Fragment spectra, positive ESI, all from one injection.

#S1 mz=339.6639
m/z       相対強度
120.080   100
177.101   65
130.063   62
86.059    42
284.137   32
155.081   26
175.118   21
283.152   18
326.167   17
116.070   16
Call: Small ions: 116.070 C5H10NO2+, 86.059 C4H8NO+. Retention 59 s.

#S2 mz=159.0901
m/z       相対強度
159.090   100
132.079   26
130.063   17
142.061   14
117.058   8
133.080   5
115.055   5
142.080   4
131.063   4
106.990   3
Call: Losses from the precursor: HCN to 132.079. Small ions: 115.055 C9H7+. Retention 53 s.

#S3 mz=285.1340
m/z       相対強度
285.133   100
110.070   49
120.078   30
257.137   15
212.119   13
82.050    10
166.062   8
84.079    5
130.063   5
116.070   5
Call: Tentative composition C15H17N4O2+. A better scan would help confirm this. Retention 50 s.

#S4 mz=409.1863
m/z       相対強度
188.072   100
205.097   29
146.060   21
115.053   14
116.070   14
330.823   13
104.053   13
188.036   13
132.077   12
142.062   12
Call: C22H25N4O4+; most likely C22H24N4O4 as [M+H]+. No structure assigned. Retention 54 s.

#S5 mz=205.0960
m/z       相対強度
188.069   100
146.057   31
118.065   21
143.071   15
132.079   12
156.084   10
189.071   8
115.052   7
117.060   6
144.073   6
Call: C11H13N2O2+; most likely C11H12N2O2 as [M+H]+. No structure assigned. A better scan would help confirm this. Confidence 0.89. Retention 58 s.
Peak assignments: 118.065 C8H8N+ (loss of C3H5NO2); 143.071 C10H9N+•; 188.069 C11H10NO2+ (loss of NH3)
Chance of each structure for C11H12N2O2 [M+H]+: Tryptophan, NC(Cc1c[nH]c2ccccc12)C(=O)O, p=0.23; 2-(1H-indol-3-ylmethylamino)acetic acid, O=C(O)CNCc1c[nH]c2ccccc12, p=0.10; other, p=0.67

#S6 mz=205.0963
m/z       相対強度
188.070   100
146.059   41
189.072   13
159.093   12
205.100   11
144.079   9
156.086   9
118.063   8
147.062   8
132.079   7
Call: Likely Tryptophan, NC(Cc1c[nH]c2ccccc12)C(=O)O (C11H12N2O2, [M+H]+). Likely class: Indoles and derivatives. A better scan would help confirm this. Confidence 0.87. Retention 59 s.
Peak assignments: 146.059 C9H8NO+ (loss of C2H5NO); 188.070 C11H10NO2+ (loss of NH3)
Chance of each structure for C11H12N2O2 [M+H]+: Tryptophan, NC(Cc1c[nH]c2ccccc12)C(=O)O, p=0.87; other, p=0.13

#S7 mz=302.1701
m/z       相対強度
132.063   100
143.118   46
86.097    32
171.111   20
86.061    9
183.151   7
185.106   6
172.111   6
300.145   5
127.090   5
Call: C13H24N3O5+; most likely C13H23N3O5 as [M+H]+. No structure assigned. Some main peaks are unassigned, so the spectrum may be mixed. Retention 44 s.

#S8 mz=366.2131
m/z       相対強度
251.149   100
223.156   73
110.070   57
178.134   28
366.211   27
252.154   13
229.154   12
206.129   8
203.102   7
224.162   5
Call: [M+H]+ of C17H27N5O4; a weak lead is CC(C)CC(N)C(=O)NC(Cc1cnc[nH]1)C(=O)N1CCCC1C(=O)O or something close to it. Confidence 0.52. Retention 37 s.
Peak assignments: 110.070 C5H8N3+; 178.134 C10H16N3+; 203.102 C8H15N2O4+; 206.129 C11H16N3O+; 223.156 C11H19N4O+; 229.154 C11H21N2O3+; 251.149 C12H19N4O2+; 366.211 precursor
Chance of each structure for C17H27N5O4 [M+H]+: CC(C)CC(N)C(=O)NC(Cc1cnc[nH]1)C(=O)N1CCCC1C(=O)O, p=0.39; CCC(C)C(N)C(=O)NC(Cc1cnc[nH]1)C(=O)N1CCCC1C(=O)O, p=0.17; other, p=0.44

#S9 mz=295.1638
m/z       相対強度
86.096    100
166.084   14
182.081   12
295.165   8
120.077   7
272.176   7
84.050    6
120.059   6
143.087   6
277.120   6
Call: [M+H]+ of C15H22N2O4; a weak lead is H-Leu-Tyr-OH, CC(C)CC(N)C(=O)NC(Cc1ccc(O)cc1)C(=O)O or something close to it. Likely class: Carboxylic acids and derivatives. Confidence 0.58. Retention 58 s.
Peak assignments: 86.096 C5H12N+; 166.084 C9H12NO2+; 182.081 C9H12NO3+
Chance of each structure for C15H22N2O4 [M+H]+: H-Leu-Tyr-OH, CC(C)CC(N)C(=O)NC(Cc1ccc(O)cc1)C(=O)O, p=0.21; Ile-Tyr, CCC(C)C(N)C(=O)NC(Cc1ccc(O)cc1)C(=O)O, p=0.08; other, p=0.71

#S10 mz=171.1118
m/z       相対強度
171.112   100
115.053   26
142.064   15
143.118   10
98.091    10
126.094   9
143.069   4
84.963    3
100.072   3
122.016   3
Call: The ion is C8H15N2O2+. A better scan would help confirm this. Retention 51 s.

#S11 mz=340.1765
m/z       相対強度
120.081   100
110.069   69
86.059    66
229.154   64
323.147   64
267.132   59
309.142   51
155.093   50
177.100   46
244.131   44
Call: Tentatively Alogliptin, Cn1c(=O)cc(N2CCCC(N)C2)n(Cc2ccccc2C#N)c1=O (C18H21N5O2, [M+H]+). Retention 55 s.

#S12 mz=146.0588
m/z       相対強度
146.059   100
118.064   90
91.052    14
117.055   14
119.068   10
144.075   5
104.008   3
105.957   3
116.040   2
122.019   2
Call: Tentative composition C9H8NO+. A better scan would help confirm this. Confidence 0.74. Retention 53 s.
Peak assignments: 118.064 C8H8N+ (loss of CO); 146.059 precursor

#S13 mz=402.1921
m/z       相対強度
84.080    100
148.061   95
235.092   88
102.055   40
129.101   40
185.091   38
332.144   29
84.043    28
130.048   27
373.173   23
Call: Small ions: 102.055 C4H8NO2+, 84.080 C5H10N+. Retention 41 s.

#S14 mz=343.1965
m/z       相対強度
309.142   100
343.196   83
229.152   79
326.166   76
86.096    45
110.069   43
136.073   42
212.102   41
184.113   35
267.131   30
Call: Tentative composition C15H27N4O5+. A better scan would help confirm this. Retention 55 s.

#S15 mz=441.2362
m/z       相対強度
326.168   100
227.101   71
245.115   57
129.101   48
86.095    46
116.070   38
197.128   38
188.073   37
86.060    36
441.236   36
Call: C20H33N4O7+; most likely C20H32N4O7 as [M+H]+. No structure assigned. A better scan would help confirm this. Confidence 0.83. Retention 62 s.
Peak assignments: 86.060 C4H8NO+; 116.070 C5H10NO2+; 129.101 C6H13N2O+; 197.128 C10H17N2O2+; 227.101 C10H15N2O4+; 245.115 C15H17O3+; 326.168 C15H24N3O5+; 441.236 precursor

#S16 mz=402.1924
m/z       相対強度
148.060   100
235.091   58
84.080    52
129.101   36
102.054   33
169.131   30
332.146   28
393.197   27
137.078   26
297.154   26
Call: Small ions: 102.054 C4H8NO2+, 84.080 C5H10N+. Retention 42 s.

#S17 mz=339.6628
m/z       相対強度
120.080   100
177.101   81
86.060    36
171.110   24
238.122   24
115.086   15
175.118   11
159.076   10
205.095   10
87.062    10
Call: Small ions: 120.080 C8H10N+, 115.086 C5H11N2O+, 86.060 C4H8NO+. Retention 61 s.

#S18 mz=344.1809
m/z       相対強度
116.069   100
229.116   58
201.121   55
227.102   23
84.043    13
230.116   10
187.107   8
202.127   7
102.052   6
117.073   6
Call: [M+H]+ of C15H25N3O6; a weak lead is Val-Glu-Pro, CC(C)C(N)C(=O)NC(CCC(=O)O)C(=O)N1CCCC1C(=O)O or something close to it. Confidence 0.64. Retention 33 s.
Peak assignments: 116.069 C5H10NO2+; 187.107 C8H15N2O3+; 227.102 C10H15N2O4+; 229.116 C10H17N2O4+; 230.116 C14H16NO2+
Chance of each structure for C15H25N3O6 [M+H]+: Val-Glu-Pro, CC(C)C(N)C(=O)NC(CCC(=O)O)C(=O)N1CCCC1C(=O)O, p=0.64; Glu-Val-Pro, CC(C)C(NC(=O)C(N)CCC(=O)O)C(=O)N1CCCC1C(=O)O, p=0.07; other, p=0.29

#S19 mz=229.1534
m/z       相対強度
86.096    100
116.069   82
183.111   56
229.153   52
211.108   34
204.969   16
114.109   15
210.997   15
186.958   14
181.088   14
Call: C11H21N2O3+; most likely C11H20N2O3 as [M+H]+. No structure assigned. Likely class: Carboxylic acids and derivatives. A better scan would help confirm this. Confidence 0.81. Retention 47 s.
Peak assignments: 86.096 C5H12N+; 116.069 C5H10NO2+; 183.111 C9H15N2O2+ (loss of C2H6O); 229.153 precursor
Chance of each structure for C11H20N2O3 [M+H]+: Leucylproline, CC(C)CC(N)C(=O)N1CCCC1C(=O)O, p=0.12; H-Ile-Pro-OH, CCC(C)C(N)C(=O)N1CCCC1C(=O)O, p=0.11; other, p=0.77

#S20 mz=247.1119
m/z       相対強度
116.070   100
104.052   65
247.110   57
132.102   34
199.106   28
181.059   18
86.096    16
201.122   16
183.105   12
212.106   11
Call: Likely Methionylproline, CSCCC(N)C(=O)N1CCCC1C(=O)O or a close isomer (C10H18N2O3S, [M+H]+). Likely class: Carboxylic acids and derivatives. Confidence 0.70. Retention 35 s.
Peak assignments: 86.096 C5H12N+; 104.052 C4H10NS+; 116.070 C5H10NO2+; 132.102 C6H14NO2+; 199.106 C9H15N2O3+ (loss of CH4S); 201.122 C9H17N2O3+ (loss of CH2S); 247.110 precursor
Chance of each structure for C10H18N2O3S [M+H]+: Methionylproline, CSCCC(N)C(=O)N1CCCC1C(=O)O, p=0.70; other, p=0.30

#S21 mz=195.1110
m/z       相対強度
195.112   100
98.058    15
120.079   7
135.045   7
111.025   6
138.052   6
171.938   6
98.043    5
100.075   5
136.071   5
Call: Possibly a dimer of the ion at 98.058. Losses from the precursor: C2H5NO2 to 120.079. Retention 54 s.

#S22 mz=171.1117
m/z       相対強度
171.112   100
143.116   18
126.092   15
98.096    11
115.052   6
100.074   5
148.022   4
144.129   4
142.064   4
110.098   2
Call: C8H15N2O2+; most likely C8H14N2O2 as [M+H]+. No structure assigned. A better scan would help confirm this. Confidence 0.91. Retention 50 s.
Peak assignments: 98.096 C6H12N+ (loss of C2H3NO2); 100.074 C5H10NO+ (loss of C3H5NO); 126.092 C7H12NO+ (loss of CH3NO); 143.116 C7H15N2O+ (loss of CO); 171.112 precursor
Chance of each structure for C8H14N2O2 [M+H]+: 3-(2-methylpropyl)piperazine-2,5-dione, CC(C)CC1NC(=O)CNC1=O, p=0.24; CCC(C)C1NC(=O)CNC1=O, p=0.09; 2-methyl-5-propan-2-yl-2,5-dihydropyrazine-3,6-diol, CC1N=C(O)C(C(C)C)N=C1O, p=0.06; other, p=0.61

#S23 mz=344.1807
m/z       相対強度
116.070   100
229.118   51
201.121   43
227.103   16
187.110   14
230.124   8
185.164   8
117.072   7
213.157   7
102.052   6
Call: [M+H]+ of C15H25N3O6; a weak lead is Val-Glu-Pro, CC(C)C(N)C(=O)NC(CCC(=O)O)C(=O)N1CCCC1C(=O)O or something close to it. Likely class: Carboxylic acids and derivatives. Confidence 0.61. Retention 35 s.
Peak assignments: 116.070 C5H10NO2+; 185.164 C10H21N2O+; 187.110 C13H15O+; 227.103 C10H15N2O4+; 229.118 C10H17N2O4+
Chance of each structure for C15H25N3O6 [M+H]+: Val-Glu-Pro, CC(C)C(N)C(=O)NC(CCC(=O)O)C(=O)N1CCCC1C(=O)O, p=0.61; Glu-Val-Pro, CC(C)C(NC(=O)C(N)CCC(=O)O)C(=O)N1CCCC1C(=O)O, p=0.07; other, p=0.32

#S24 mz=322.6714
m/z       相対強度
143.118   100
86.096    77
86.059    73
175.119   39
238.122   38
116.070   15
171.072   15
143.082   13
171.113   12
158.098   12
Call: Small ions: 116.070 C5H10NO2+, 86.096 C5H12N+, 86.059 C4H8NO+. Retention 37 s.

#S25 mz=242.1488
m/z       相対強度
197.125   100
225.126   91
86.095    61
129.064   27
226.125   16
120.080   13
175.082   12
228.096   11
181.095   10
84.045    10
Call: The ion is C11H20N3O3+. A better scan would help confirm this. Some main peaks are unassigned, so the spectrum may be mixed. Retention 62 s.

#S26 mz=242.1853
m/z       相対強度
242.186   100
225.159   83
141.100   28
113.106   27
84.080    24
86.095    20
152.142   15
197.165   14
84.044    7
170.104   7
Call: C12H24N3O2+; most likely C12H23N3O2 as [M+H]+. No structure assigned. Confidence 0.71. Retention 38 s.
Peak assignments: 84.044 C4H6NO+; 84.080 C5H10N+; 86.095 C5H12N+; 113.106 C6H13N2+; 152.142 C10H18N+ (loss of C2H6N2O2); 197.165 C11H21N2O+ (loss of CH3NO); 225.159 C12H21N2O2+ (loss of NH3); 242.186 precursor
Chance of each structure for C12H23N3O2 [M+H]+: 3-(4-aminobutyl)-6-(2-methylpropyl)piperazine-2,5-dione, CC(C)CC1NC(=O)C(CCCCN)NC1=O, p=0.40; 3-(4-aminobutyl)-6-[(2S)-butan-2-yl]piperazine-2,5-dione, CCC(C)C1NC(=O)C(CCCCN)NC1=O (in silico), p=0.10; other, p=0.50

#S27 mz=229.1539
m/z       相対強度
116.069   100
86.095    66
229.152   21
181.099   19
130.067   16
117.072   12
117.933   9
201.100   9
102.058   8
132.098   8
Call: C11H21N2O3+; most likely C11H20N2O3 as [M+H]+. No structure assigned. Retention 62 s.

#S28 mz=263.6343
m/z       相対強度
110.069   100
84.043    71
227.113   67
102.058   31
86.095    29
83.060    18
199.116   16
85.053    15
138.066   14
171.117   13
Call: No annotation. Retention 42 s.

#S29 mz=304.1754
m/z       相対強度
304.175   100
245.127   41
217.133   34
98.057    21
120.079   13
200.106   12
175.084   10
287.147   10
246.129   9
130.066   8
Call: Likely N=C(N)NCCCC1NC(=O)C(Cc2ccccc2)NC1=O or a close isomer (C15H21N5O2, [M+H]+). Likely class: Carboxylic acids and derivatives. Confidence 0.76. Retention 51 s.
Peak assignments: 175.084 C8H9N5+•; 200.106 C13H14NO+; 217.133 C13H17N2O+ (loss of C2H5N3O); 245.127 C14H17N2O2+ (loss of CH5N3); 304.175 precursor
Chance of each structure for C15H21N5O2 [M+H]+: N=C(N)NCCCC1NC(=O)C(Cc2ccccc2)NC1=O, p=0.76; other, p=0.24

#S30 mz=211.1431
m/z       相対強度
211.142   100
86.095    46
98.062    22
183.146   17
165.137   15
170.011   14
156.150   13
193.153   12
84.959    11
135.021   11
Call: Tentative composition C11H19N2O2+. Retention 60 s.

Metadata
Study organism: Homo sapiens
MS platform: maXis
Strain: Bacteroides dorei CL03T12C01
Extract: SPE, 100% methanol elution
Method: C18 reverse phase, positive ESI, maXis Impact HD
Medium: brain heart infusion broth
Setting: anaerobic
Material: culture supernatant
Data set: HMP cultures full set
Repository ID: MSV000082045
